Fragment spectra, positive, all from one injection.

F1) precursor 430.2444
430.248 (100, precursor), 216.124 (83, C10H18NO4+), 159.065 (23), 185.114 (12), 389.095 (10), 123.118 (10, C9H15+), 118.045 (9), 253.136 (8), 285.182 (7), 336.117 (7), 227.063 (7), 145.054 (7), 217.123 (7, C14H17O2+), 254.737 (7), 231.037 (6), 143.036 (6), 280.884 (6), 207.941 (6), 240.989 (6), 115.038 (5), 198.990 (5), 258.974 (5), 295.002 (5), 369.238 (5), 386.190 (5), 154.982 (5), 157.967 (5), 327.084 (5), 364.953 (5), 242.135 (5), 395.186 (5), 409.038 (5), 316.921 (4), 424.220 (4), 406.062 (4), 366.010 (3)
Likely COC(=O)CCC(=O)OCCN1C(C)(C)CC(OC(=O)CCC(=O)OC)CC1(C)C (C21H35NO8, [M+H]+). This scan alone may not settle the call. Retention 3.4 min.
Structure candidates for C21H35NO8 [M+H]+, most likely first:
COC(=O)CCC(=O)OCCN1C(C)(C)CC(OC(=O)CCC(=O)OC)CC1(C)C (73%)
something else (27%)

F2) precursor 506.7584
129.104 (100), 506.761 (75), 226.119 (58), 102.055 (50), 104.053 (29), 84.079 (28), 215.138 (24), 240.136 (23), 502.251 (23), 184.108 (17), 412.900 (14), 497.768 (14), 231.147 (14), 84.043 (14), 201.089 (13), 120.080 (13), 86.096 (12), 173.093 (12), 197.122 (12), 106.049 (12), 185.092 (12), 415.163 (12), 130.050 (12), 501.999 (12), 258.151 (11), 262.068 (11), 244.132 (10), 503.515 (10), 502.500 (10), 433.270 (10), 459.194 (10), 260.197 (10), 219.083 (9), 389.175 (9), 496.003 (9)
Low-mass fragments fit 173.093 C7H13N2O3+, 129.104 C6H13N2O+, 102.055 C4H8NO2+. Retention 3.4 min.

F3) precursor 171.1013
111.081 (100, C7H11O+ loss of C2H4O2), 153.092 (42, C9H13O2+ loss of H2O), 171.100 (40), 146.030 (17), 149.942 (17), 153.130 (17), 166.002 (15), 83.087 (14, C6H11+ loss of C3H4O3), 148.068 (14), 109.099 (13), 93.070 (12, C7H9+ loss of C2H6O3), 116.969 (11), 112.084 (11), 155.091 (11), 148.957 (10), 104.987 (10), 139.006 (9), 79.055 (8, C6H7+ loss of C3H8O3), 84.962 (8), 135.119 (8), 125.098 (8, C8H13O+ loss of CH2O2), 110.976 (8), 165.040 (8), 140.104 (4), 101.007 (4), 110.066 (3)
C9H15O3+; most likely C9H14O3 as [M+H]+. No structure assigned. Retention 3.5 min.
Structure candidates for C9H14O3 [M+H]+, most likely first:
methyl 1,3-dimethyl-2-oxocyclopentane-1-carboxylate, COC(=O)C1(C)CCC(C)C1=O (7%)
(1,3-dimethyl-2-oxocyclopentyl) acetate, CC(=O)OC1(C)CCC(C)C1=O (3%)
something else (90%)

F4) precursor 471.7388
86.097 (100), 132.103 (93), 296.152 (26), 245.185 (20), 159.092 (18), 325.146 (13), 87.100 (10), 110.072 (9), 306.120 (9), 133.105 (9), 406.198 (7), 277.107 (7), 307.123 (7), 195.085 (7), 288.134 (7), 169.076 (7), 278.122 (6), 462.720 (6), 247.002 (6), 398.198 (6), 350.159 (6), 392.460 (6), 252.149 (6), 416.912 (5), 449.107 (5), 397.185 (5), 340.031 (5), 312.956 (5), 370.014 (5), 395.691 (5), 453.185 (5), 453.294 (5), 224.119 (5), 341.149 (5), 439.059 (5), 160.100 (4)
Low-mass fragments fit 159.092 C10H11N2+, 132.103 C6H14NO2+, 110.072 C5H8N3+, 86.097 C5H12N+. Possible markers: 159.092 (tryptophan immonium), 86.097 (leucine or isoleucine immonium). Retention 3.5 min.

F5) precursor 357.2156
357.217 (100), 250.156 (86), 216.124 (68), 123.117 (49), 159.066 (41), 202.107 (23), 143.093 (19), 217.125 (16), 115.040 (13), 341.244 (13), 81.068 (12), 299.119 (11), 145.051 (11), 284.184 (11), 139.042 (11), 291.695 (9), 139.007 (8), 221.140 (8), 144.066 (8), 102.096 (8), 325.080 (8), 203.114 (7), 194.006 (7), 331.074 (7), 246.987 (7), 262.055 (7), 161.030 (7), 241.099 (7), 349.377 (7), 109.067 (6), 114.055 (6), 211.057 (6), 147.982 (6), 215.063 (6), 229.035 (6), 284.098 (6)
Low-mass fragments fit 144.066 C6H10NO3+, 143.093 C5H11N4O+, 123.117 C9H15+, 115.040 C5H7O3+, 114.055 C5H8NO2+. Retention 3.5 min.

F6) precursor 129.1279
111.118 (100, C8H15+ loss of H2O), 129.129 (83, precursor), 112.119 (16), 85.102 (15, C6H13+ loss of C2H4O), 83.086 (6, C6H11+ loss of C2H6O), 113.126 (6), 111.081 (4), 111.091 (4), 97.036 (4)
C8H17O+; most likely C8H16O as [M+H]+. No structure assigned. Retention 3.5 min.

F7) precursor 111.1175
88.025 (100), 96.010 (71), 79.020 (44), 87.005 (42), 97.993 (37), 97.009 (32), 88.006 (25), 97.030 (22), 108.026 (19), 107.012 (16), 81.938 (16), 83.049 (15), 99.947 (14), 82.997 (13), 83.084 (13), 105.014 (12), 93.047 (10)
Tentative composition C8H15+. This scan alone may not settle the call. Much of the strong signal is not assigned to this ion. Retention 3.5 min.

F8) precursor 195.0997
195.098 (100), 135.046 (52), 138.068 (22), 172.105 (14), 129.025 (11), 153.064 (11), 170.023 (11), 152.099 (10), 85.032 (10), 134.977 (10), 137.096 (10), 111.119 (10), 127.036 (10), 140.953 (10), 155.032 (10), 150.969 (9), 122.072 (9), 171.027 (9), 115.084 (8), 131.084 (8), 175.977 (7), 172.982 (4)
Precursor loses CH2O2 + H2O to 131.084, C5H8 to 127.036. Retention 3.5 min.

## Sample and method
Species: Homo sapiens
Acquired on: maXis 4G
Preparation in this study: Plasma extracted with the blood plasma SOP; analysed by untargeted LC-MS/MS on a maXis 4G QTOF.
Clinical group: healthy
Material: blood plasma
Data set: Nobel twin study blood plasma
Tags: blood, serum, twins, NAFLD, Cirrhosis
Accession: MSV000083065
